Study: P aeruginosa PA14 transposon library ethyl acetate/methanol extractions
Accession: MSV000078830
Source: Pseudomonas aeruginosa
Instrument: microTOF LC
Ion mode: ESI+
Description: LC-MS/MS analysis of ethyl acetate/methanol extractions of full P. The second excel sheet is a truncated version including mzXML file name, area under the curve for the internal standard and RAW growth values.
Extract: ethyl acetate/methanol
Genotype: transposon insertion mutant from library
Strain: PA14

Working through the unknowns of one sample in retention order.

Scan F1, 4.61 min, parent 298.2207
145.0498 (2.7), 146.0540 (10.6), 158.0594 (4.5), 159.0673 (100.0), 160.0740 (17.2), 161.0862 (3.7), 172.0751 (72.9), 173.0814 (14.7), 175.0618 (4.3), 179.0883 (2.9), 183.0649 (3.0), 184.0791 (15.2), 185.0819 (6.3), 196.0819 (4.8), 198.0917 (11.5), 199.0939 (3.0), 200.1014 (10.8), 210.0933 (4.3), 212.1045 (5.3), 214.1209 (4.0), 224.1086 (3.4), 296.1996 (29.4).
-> [M+H]+ of C20H27NO; a weak lead is CCCCCCCCC=CCc1cc(=O)c2ccccc2[nH]1 or something close to it. Estimated probability 0.51.
Possible structures for C20H27NO [M+H]+ (probability): CCCCCCCCC=CCc1cc(=O)c2ccccc2[nH]1 0.51 | 2-[(E)-dec-1-enyl]-1-methylquinolin-4-one, CCCCCCCCC=Cc1cc(=O)c2ccccc2n1C 0.06 | 2-octyl-1-prop-1-enylquinolin-4-one, CC=Cn1c(CCCCCCCC)cc(=O)c2ccccc21 0.04 | something else 0.39
Peaks: 158.0594 C10H8NO+ | 160.0740 C10H10NO+ | 172.0751 C11H10NO+ | 198.0917 C13H12NO+ | 212.1045 C14H14NO+ loss of C6H14

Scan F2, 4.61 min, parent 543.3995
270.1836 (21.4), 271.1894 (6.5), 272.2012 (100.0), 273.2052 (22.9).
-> Best ion formula, uncertain: C36H51N2O2+. Estimated probability 0.82.
Peaks: 270.1836 C18H24NO+ | 272.2012 C18H26NO+

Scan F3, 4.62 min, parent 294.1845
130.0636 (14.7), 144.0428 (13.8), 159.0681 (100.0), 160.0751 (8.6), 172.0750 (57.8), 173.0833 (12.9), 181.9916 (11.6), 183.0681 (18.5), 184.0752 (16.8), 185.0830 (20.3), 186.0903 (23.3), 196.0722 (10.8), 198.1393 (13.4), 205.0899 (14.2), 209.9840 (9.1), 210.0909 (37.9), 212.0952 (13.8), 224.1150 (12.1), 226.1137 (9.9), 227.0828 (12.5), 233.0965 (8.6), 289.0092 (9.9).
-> Best ion formula, uncertain: C20H24NO+. Estimated probability 0.78.
Peaks: 130.0636 C9H8N+ | 144.0428 C9H6NO+ | 160.0751 C10H10NO+ | 172.0750 C11H10NO+ | 184.0752 C12H10NO+ | 186.0903 C12H12NO+ | 210.0909 C14H12NO+ loss of C6H12

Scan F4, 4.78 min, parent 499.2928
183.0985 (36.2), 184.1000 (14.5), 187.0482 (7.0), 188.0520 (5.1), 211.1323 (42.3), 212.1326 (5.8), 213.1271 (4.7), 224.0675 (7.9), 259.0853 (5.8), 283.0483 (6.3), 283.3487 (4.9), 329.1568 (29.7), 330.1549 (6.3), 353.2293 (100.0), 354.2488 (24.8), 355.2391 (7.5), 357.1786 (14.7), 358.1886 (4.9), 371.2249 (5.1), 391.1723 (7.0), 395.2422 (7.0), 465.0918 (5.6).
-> C24H44NaO9+; most likely C24H44O9 as [M+Na]+. No structure assigned. This scan alone may not settle the call. Estimated probability 0.82.
Possible structures for C24H44O9 [M+Na]+ (probability): CCCCCCCC(CC(=O)O)OC(=O)CC(CCCCC)OC1OC(C)C(O)C(O)C1O 0.22 | something else 0.78
Peaks: 183.0985 C8H16NaO3+ | 353.2293 C18H34NaO5+

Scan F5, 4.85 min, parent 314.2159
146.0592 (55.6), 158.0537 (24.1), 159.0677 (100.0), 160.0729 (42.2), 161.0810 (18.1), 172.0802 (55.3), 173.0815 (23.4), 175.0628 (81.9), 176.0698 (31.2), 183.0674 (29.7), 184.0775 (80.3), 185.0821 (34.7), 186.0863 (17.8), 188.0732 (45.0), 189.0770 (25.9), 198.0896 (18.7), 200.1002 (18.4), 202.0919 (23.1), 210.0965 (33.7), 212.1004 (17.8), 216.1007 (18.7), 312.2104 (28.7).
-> Best ion formula, uncertain: C20H28NO2+. This scan alone may not settle the call. Estimated probability 0.76.
Possible structures for C20H27NO2 [M+H]+ (probability): 1-methoxy-3-methyl-2-[(E)-non-2-enyl]quinolin-4-one, CCCCCCC=CCc1c(C)c(=O)c2ccccc2n1OC 0.11 | 2-((Z)-undec-4'-enyl)-4-hydroxyquinoline N-oxide, CCCCCCC=CCCCc1cc(O)c2ccccc2[n+]1[O-] 0.07 | 1-hydroxy-2-[(Z)-undec-4-enyl]quinolin-4-one, CCCCCCC=CCCCc1cc(=O)c2ccccc2n1O 0.06 | something else 0.76
Peaks: 146.0592 C9H8NO+ | 176.0698 C10H10NO2+ | 184.0775 C12H10NO+ | 198.0896 C13H12NO+ | 216.1007 C13H14NO2+ loss of C7H14

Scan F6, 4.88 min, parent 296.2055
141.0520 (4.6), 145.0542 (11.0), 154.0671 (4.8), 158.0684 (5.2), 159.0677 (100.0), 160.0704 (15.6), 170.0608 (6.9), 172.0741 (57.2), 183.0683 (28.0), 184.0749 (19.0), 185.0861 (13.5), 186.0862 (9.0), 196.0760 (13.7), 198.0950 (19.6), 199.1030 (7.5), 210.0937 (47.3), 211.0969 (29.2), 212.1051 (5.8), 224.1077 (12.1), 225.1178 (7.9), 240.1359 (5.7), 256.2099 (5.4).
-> Best ion formula, uncertain: C20H26NO+. Estimated probability 0.79.
Peaks: 170.0608 C11H8NO+ | 172.0741 C11H10NO+ | 184.0749 C12H10NO+ | 196.0760 C13H10NO+ | 210.0937 C14H12NO+ loss of C6H14 | 212.1051 C14H14NO+ loss of C6H12 | 224.1077 C15H14NO+ loss of C5H12 | 240.1359 C16H18NO+ loss of C4H8

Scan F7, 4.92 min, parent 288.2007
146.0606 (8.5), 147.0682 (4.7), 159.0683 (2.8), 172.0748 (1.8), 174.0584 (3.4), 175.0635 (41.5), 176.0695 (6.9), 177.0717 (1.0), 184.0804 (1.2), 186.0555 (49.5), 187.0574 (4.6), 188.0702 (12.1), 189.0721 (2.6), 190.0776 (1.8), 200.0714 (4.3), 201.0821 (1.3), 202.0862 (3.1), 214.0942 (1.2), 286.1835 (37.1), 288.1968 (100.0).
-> Probably not a sample metabolite as such: calcium adduct ion, CaC17H30N+. Estimated probability 0.56.

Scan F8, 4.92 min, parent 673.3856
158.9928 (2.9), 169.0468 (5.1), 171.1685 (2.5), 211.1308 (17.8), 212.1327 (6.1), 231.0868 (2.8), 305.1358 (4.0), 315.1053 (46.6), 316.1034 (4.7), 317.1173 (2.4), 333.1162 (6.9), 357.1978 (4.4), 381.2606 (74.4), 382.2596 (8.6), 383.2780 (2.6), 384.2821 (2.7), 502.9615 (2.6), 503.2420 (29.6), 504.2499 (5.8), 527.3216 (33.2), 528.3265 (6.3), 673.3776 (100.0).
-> [M+Na]+ of C32H58O13; a weak lead is Rha-Rha-C10-C10, CCCCCCCC(CC(=O)O)OC(=O)CC(CCCCCCC)OC1OC(C)C(O)C(O)C1OC1OC(C)C(O)C(O)C1O or something close to it. Estimated probability 0.65.
Possible structures for C32H58O13 [M+Na]+ (probability): Rha-Rha-C10-C10, CCCCCCCC(CC(=O)O)OC(=O)CC(CCCCCCC)OC1OC(C)C(O)C(O)C1OC1OC(C)C(O)C(O)C1O 0.65 | CCCCCCCC(CC(=O)O)OC(=O)CC(CCCCCCC)OC1OC(C)C(O)C(OC2OC(C)C(O)C(O)C2O)C1O 0.06 | CCCCCCCC(CC(=O)O)OC(=O)CC(CCCCCCC)OC1(OC2OC(C)C(O)C(O)C2O)COC(C)C(O)C1O 0.05 | CCCCCC(C)C(CC(=O)O)OC(=O)CC(OC1OC(C)C(O)C(O)C1OC1OC(C)C(O)C(O)C1O)C(C)CCCCC 0.04 | something else 0.20
Peaks: 169.0468 C6H10NaO4+ | 503.2420 C22H40NaO11+ | 673.3776 C32H58NaO13+ (precursor)

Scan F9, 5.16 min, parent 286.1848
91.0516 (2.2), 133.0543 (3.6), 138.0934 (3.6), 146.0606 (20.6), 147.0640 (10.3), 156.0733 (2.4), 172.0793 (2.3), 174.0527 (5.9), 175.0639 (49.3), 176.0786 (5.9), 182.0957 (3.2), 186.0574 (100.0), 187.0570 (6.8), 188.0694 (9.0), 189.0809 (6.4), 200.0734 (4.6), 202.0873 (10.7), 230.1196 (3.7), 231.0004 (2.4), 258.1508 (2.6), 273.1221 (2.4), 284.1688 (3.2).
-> Probably not a sample metabolite as such: calcium adduct ion, CaC15H29NNa+. Estimated probability 0.79.

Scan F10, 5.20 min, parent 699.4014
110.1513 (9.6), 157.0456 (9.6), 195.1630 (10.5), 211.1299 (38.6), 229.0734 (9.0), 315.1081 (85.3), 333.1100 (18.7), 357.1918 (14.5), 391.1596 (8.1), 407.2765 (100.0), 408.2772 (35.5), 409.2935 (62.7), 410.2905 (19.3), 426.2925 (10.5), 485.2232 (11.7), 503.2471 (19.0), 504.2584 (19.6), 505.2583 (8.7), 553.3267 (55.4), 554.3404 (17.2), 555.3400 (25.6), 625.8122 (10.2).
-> Best ion formula, uncertain: C34H60NaO13+. This scan alone may not settle the call. Estimated probability 0.69.
Peaks: 157.0456 C5H10NaO4+ | 211.1299 C10H20NaO3+ | 553.3267 C26H49O12+ | 555.3400 C26H51O12+

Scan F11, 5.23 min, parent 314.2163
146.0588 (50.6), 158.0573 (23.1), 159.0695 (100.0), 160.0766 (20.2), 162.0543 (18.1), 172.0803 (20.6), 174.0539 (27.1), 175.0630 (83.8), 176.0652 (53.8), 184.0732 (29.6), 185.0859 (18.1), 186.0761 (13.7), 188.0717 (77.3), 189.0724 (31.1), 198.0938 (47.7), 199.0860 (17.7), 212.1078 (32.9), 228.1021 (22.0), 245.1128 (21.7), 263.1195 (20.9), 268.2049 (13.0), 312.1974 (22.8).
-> Reads as metal adduct ion. This scan alone may not settle the call. Estimated probability 0.69.

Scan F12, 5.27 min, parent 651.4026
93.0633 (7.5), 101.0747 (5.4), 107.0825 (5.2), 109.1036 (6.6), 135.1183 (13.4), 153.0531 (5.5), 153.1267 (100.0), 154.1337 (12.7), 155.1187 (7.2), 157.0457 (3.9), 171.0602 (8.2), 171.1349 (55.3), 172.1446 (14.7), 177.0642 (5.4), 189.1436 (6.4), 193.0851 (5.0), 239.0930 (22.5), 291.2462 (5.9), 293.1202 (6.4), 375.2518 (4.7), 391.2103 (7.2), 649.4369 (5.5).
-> C32H59O13+; most likely C32H58O13 as [M+H]+. No structure assigned. This scan alone may not settle the call. Estimated probability 0.74.
Possible structures for C32H58O13 [M+H]+ (probability): CCCCCCCC(CC(=O)O)OC(=O)CC(CCCCCCC)OC1OC(C)C(O)C(OC2OC(C)C(O)C(O)C2O)C1O 0.27 | Rha-Rha-C10-C10, CCCCCCCC(CC(=O)O)OC(=O)CC(CCCCCCC)OC1OC(C)C(O)C(O)C1OC1OC(C)C(O)C(O)C1O 0.22 | something else 0.51
Peaks: 135.1183 C10H15+ | 153.0531 C8H9O3+ | 153.1267 C10H17O+ | 193.0851 C11H13O3+ | 239.0930 C12H15O5+

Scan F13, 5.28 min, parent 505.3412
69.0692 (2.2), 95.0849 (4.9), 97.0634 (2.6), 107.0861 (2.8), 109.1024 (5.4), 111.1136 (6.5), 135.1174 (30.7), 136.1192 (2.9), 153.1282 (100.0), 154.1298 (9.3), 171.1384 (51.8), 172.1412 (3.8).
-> [M+H]+ of C26H48O9; probably Rha-C10-C10, CCCCCCCC(CC(=O)O)OC(=O)CC(CCCCCCC)OC1OC(C)C(O)C(O)C1O or a near isomer. Estimated probability 0.80.
Possible structures for C26H48O9 [M+H]+ (probability): Rha-C10-C10, CCCCCCCC(CC(=O)O)OC(=O)CC(CCCCCCC)OC1OC(C)C(O)C(O)C1O 0.80 | something else 0.20
Peaks: 95.0849 C7H11+ | 109.1024 C8H13+ | 135.1174 C10H15+ | 153.1282 C10H17O+ | 171.1384 C10H19O2+

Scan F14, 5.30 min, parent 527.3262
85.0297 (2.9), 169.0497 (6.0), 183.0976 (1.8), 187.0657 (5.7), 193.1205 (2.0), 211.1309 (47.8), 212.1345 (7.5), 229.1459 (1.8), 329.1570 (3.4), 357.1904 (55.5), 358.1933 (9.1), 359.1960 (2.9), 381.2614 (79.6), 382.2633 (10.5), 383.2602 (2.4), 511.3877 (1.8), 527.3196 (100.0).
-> [M+Na]+ of C26H48O9; probably Rha-C10-C10, CCCCCCCC(CC(=O)O)OC(=O)CC(CCCCCCC)OC1OC(C)C(O)C(O)C1O or a near isomer. Estimated probability 0.79.
Possible structures for C26H48O9 [M+Na]+ (probability): Rha-C10-C10, CCCCCCCC(CC(=O)O)OC(=O)CC(CCCCCCC)OC1OC(C)C(O)C(O)C1O 0.79 | something else 0.21
Peaks: 169.0497 C8H9O4+ | 381.2614 C20H38NaO5+ | 527.3196 C26H48NaO9+ (precursor)

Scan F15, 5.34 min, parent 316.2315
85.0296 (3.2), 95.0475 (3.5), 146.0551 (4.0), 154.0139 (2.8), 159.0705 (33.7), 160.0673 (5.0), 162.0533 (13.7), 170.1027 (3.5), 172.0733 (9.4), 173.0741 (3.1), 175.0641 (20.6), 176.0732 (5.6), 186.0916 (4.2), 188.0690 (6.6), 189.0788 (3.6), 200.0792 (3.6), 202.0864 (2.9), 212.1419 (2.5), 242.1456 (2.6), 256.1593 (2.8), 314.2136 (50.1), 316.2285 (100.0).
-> C20H30NO2+; most likely C20H29NO2 as [M+H]+. No structure assigned.

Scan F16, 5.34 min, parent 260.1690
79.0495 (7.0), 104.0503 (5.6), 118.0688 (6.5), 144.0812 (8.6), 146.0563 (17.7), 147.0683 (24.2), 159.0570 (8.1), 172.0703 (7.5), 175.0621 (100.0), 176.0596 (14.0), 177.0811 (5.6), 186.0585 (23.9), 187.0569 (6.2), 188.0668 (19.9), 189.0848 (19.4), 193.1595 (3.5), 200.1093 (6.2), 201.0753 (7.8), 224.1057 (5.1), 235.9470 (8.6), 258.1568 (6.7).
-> Probably not a sample metabolite as such: calcium adduct ion, CaC15H26N+. This scan alone may not settle the call. Estimated probability 0.69.

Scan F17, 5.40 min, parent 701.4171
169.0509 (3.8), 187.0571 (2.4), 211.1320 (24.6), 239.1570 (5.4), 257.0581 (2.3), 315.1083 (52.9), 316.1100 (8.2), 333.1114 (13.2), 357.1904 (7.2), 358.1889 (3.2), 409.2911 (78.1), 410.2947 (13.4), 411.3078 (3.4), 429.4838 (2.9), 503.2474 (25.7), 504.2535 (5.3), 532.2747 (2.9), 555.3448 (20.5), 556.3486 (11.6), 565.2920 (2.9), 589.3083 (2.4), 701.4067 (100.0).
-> C34H62NaO13+; most likely C34H62O13 as [M+Na]+. No structure assigned. Estimated probability 0.95.
Possible structures for C34H62O13 [M+Na]+ (probability): CCCCCCCCCC(CC(=O)O)OC(=O)CC(CCCCCCC)OC1OC(C)C(O)C(O)C1OC1OC(C)C(O)C(O)C1O 0.30 | something else 0.70
Peaks: 169.0509 C8H9O4+ | 555.3448 C28H52NaO9+ | 701.4067 C34H62NaO13+ (precursor)

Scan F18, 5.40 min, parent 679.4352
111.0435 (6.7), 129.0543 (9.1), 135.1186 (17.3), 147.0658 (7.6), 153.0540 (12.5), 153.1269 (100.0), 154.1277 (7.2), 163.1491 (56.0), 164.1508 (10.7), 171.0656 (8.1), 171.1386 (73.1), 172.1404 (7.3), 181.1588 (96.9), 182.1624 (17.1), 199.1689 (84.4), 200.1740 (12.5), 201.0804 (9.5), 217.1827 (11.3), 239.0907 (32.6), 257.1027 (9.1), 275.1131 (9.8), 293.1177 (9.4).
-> [M+H]+ of C34H62O13; a weak lead is CCCCCCCCCC(CC(=O)O)OC(=O)CC(CCCCCCC)OC1OC(C)C(O)C(O)C1OC1OC(C)C(O)C(O)C1O or something close to it. Likely class: Fatty Acyls. Estimated probability 0.52.
Possible structures for C34H62O13 [M+H]+ (probability): CCCCCCCCCC(CC(=O)O)OC(=O)CC(CCCCCCC)OC1OC(C)C(O)C(O)C1OC1OC(C)C(O)C(O)C1O 0.16 | CCCCCCCCCC(CC(=O)OC(CCCCCCC)CC(=O)O)OC1OC(C)C(O)C(O)C1OC1OC(C)C(O)C(O)C1O 0.14 | CCCCCCCCCC(CC(=O)O)OC(=O)CC(CCCCCCC)OC1OC(C)C(O)C(OC2OC(C)C(O)C(O)C2O)C1O 0.04 | something else 0.66
Peaks: 111.0435 C6H7O2+ | 129.0543 C6H9O3+ | 135.1186 C10H15+ | 147.0658 C6H11O4+ | 153.0540 C8H9O3+ | 153.1269 C10H17O+ | 163.1491 C12H19+ | 171.0656 C8H11O4+ | 171.1386 C10H19O2+ | 181.1588 C12H21O+ | 199.1689 C12H23O2+ | 239.0907 C12H15O5+ | 257.1027 C12H17O6+ | 275.1131 C12H19O7+ | 293.1177 C19H17O3+

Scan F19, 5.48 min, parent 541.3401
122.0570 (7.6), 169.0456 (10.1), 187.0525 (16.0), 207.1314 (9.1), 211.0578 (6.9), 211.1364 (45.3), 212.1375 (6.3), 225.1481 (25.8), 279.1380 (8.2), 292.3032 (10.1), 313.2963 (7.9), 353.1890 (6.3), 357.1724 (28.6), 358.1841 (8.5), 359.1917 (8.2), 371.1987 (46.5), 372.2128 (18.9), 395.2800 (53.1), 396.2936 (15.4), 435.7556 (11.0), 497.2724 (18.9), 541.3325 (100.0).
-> Ion formula C27H50NaO9+; adduct and structure open. This scan alone may not settle the call.

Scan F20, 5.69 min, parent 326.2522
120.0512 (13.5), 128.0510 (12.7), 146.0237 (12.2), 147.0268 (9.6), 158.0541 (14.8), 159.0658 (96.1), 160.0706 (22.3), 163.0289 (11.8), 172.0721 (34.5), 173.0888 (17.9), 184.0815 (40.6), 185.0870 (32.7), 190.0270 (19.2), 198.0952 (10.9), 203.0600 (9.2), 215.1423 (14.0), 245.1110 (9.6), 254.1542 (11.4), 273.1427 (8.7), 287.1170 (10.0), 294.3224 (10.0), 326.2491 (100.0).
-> Best ion formula, uncertain: C22H32NO+. This scan alone may not settle the call. Some main peaks are unassigned, so the spectrum may be mixed.

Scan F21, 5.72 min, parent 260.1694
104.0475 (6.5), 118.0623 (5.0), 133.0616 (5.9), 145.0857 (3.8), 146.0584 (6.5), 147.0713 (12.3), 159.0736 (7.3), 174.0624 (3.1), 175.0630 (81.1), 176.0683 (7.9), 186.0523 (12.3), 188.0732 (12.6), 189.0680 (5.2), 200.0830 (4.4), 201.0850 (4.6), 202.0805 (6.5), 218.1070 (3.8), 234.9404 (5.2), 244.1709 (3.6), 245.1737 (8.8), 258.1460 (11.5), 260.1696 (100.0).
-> Probably not a sample metabolite as such: calcium adduct ion, CaC15H26N+. This scan alone may not settle the call. Estimated probability 0.72.

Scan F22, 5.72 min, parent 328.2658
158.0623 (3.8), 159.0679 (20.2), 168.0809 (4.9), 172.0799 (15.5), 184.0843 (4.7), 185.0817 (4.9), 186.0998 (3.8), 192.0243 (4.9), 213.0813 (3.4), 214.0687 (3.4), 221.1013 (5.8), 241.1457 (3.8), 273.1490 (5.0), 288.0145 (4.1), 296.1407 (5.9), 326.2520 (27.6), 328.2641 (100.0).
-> Best ion formula, uncertain: C22H34NO+. This scan alone may not settle the call.
